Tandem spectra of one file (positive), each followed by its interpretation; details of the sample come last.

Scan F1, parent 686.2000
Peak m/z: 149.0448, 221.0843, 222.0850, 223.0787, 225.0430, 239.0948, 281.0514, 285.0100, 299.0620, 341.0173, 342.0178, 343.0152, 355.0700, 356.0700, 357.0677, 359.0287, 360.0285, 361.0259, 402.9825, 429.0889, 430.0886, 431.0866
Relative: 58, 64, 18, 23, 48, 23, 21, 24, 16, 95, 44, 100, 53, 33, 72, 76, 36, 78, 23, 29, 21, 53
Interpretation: Fragments with one fitting formula: 149.0448 C5H9O5+. Elutes at 21.5 min.

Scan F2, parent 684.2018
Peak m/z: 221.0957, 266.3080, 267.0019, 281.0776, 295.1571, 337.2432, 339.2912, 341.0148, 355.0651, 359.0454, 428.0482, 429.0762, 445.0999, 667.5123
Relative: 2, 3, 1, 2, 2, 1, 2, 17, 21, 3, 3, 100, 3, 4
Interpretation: Likely siloxane background ion. A better scan would help confirm this. (p = 0.93). Elutes at 21.6 min.

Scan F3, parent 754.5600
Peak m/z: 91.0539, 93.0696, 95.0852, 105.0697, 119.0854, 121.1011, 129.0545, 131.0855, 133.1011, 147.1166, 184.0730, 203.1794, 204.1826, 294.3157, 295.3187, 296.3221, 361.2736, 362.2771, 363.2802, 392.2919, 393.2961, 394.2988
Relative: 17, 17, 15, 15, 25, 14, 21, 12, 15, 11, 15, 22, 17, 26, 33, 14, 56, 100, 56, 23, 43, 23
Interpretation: Fragments with one fitting formula: 147.1166 C11H15+, 133.1011 C10H13+, 131.0855 C10H11+, 129.0545 C6H9O3+, 121.1011 C9H13+, 119.0854 C9H11+, 105.0697 C8H9+, 95.0852 C7H11+, 93.0696 C7H9+, 91.0539 C7H7+. Commonly read as 91.0539 (benzyl or tropylium), though other structures fit. Elutes at 21.8 min.

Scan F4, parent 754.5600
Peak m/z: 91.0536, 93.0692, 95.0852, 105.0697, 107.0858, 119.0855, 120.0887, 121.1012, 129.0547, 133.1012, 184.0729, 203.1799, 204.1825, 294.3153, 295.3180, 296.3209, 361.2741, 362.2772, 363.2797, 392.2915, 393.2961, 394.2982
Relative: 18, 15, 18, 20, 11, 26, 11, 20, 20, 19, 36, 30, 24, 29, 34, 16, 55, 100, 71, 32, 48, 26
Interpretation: Fragments with one fitting formula: 133.1012 C10H13+, 129.0547 C6H9O3+, 121.1012 C9H13+, 119.0855 C9H11+, 107.0858 C8H11+, 105.0697 C8H9+, 95.0852 C7H11+, 93.0692 C7H9+, 91.0536 C7H7+. Commonly read as 91.0536 (benzyl or tropylium), though other structures fit. Elutes at 21.9 min.

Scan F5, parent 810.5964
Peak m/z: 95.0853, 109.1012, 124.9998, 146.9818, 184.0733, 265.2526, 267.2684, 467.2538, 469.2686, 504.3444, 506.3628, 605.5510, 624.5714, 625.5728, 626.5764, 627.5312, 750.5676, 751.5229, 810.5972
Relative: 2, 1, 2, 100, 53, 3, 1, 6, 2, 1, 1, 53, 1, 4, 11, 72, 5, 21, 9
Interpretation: Ion formula probably C44H86NNaO8P+. A better scan would help confirm this. (p = 0.88). Elutes at 21.9 min.
Peak assignments: 810.5972 = C44H86NNaO8P+ precursor; 751.5229 = C41H77NaO8P+ (loss of C3H9N); 627.5312 = C39H72NaO4+; 605.5510 = C39H73O4+; 467.2538 = C23H41NaO6P+; 146.9818 = C2H5NaO4P+

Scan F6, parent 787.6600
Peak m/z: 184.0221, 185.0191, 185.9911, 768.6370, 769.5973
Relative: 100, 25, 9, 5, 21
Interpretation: Ion formula probably C45H90N2O6P+. What was isolated is the M+2 isotope of that ion. Elutes at 22.2 min.

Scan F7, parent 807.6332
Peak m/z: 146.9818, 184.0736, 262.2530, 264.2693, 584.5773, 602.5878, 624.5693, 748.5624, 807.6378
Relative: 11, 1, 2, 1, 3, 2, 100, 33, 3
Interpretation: A weak lead: SM 40:2;O2, C45H89N2O6P, [M+Na]+. (p = 0.51). Elutes at 22.4 min.
Peak assignments: 807.6378 = C45H89N2NaO6P+ precursor; 748.5624 = C42H80NNaO6P+ (loss of C3H9N); 146.9818 = C2H5NaO4P+

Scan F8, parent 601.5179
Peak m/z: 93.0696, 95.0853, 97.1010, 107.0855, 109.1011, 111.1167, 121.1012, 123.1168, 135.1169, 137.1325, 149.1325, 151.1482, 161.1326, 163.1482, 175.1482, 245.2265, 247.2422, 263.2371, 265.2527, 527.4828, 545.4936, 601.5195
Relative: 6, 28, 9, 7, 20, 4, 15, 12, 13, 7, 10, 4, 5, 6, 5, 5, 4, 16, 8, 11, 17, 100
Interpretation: Ion formula probably C39H69O4+. (p = 0.85). Elutes at 22.4 min.
Peak assignments: 601.5195 = C39H69O4+ precursor; 545.4936 = C36H65O3+ (loss of C3H4O); 527.4828 = C36H63O2+ (loss of C3H6O2); 265.2527 = C18H33O+; 263.2371 = C18H31O+; 247.2422 = C18H31+; 245.2265 = C18H29+; 175.1482 = C13H19+; 163.1482 = C12H19+; 161.1326 = C12H17+; 151.1482 = C11H19+; 149.1325 = C11H17+; 137.1325 = C10H17+; 135.1169 = C10H15+; 123.1168 = C9H15+; 121.1012 = C9H13+; 111.1167 = C8H15+; 109.1011 = C8H13+; 107.0855 = C8H11+; 97.1010 = C7H13+; 95.0853 = C7H11+; 93.0696 = C7H9+

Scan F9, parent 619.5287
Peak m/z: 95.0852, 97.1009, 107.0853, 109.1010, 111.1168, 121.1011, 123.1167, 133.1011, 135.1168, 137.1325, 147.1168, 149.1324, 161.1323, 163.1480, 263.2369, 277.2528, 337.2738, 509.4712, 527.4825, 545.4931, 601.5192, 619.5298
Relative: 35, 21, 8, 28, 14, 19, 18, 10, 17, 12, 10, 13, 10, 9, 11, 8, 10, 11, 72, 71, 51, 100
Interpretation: C39H71O5+; most likely C39H70O5 as [M+H]+. No structure assigned. (p = 0.85). Elutes at 22.5 min.
Peak assignments: 619.5298 = C39H71O5+ precursor; 601.5192 = C39H69O4+ (loss of H2O); 545.4931 = C36H65O3+ (loss of C3H6O2); 527.4825 = C36H63O2+ (loss of C3H8O3); 509.4712 = C36H61O+; 337.2738 = C21H37O3+; 277.2528 = C19H33O+; 263.2369 = C18H31O+; 163.1480 = C12H19+; 161.1323 = C12H17+; 149.1324 = C11H17+; 147.1168 = C11H15+; 137.1325 = C10H17+; 135.1168 = C10H15+; 133.1011 = C10H13+; 123.1167 = C9H15+; 121.1011 = C9H13+; 111.1168 = C8H15+; 109.1010 = C8H13+; 107.0853 = C8H11+; 97.1009 = C7H13+; 95.0852 = C7H11+

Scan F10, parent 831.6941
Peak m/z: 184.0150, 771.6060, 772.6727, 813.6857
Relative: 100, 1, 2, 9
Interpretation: Likely the lipid SM 42:1;O3 (C47H95N2O7P, [M+H]+). A better scan would help confirm this. (p = 0.73). Elutes at 22.5 min.
Peak assignments: 813.6857 = C47H94N2O6P+ (loss of H2O); 184.0150 = C7H7NO3P+

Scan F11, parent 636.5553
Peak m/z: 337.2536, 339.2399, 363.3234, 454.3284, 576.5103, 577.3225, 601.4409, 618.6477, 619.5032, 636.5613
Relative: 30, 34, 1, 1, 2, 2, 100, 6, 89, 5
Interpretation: Composition C39H74NO5+; not identified further. A better scan would help confirm this. Some main peaks are unassigned, so the spectrum may be mixed. Elutes at 22.5 min.

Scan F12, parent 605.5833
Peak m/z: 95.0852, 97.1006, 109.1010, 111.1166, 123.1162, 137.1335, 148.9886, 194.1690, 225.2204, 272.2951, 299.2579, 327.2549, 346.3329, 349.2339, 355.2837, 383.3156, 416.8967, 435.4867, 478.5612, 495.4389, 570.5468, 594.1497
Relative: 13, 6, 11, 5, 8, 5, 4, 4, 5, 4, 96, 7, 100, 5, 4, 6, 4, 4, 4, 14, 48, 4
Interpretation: Mass differences fit H2O + NH3 to 570.5468. Fragments with one fitting formula: 123.1162 C9H15+, 111.1166 C8H15+, 109.1010 C8H13+, 97.1006 C7H13+, 95.0852 C7H11+. Elutes at 22.6 min.

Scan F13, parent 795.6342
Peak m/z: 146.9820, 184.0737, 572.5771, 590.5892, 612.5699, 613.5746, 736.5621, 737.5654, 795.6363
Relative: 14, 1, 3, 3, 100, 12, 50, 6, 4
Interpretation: C44H89N2NaO6P+; most likely C44H89N2O6P as [M+Na]+. No structure assigned. Likely class: Sphingolipids. (p = 0.78). Elutes at 22.7 min.
Peak assignments: 795.6363 = C44H89N2NaO6P+ precursor; 736.5621 = C41H80NNaO6P+ (loss of C3H9N); 146.9820 = C2H5NaO4P+

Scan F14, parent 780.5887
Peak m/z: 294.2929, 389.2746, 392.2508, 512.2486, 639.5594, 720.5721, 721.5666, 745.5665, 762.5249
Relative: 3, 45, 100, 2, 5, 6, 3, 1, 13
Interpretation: Ion formula probably C45H83NO7P+. Likely class: Glycerophospholipids. A better scan would help confirm this. (p = 0.79). Elutes at 22.7 min.

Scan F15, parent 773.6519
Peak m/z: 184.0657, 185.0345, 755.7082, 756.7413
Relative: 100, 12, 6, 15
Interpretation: Ion formula probably C44H90N2O6P+. Elutes at 22.8 min.

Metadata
Source: Homo sapiens
Mass spectrometer: LTQ Velos ETD
Method: LC-MS/MS lipidomics, positive mode
Material: blood plasma
Clinical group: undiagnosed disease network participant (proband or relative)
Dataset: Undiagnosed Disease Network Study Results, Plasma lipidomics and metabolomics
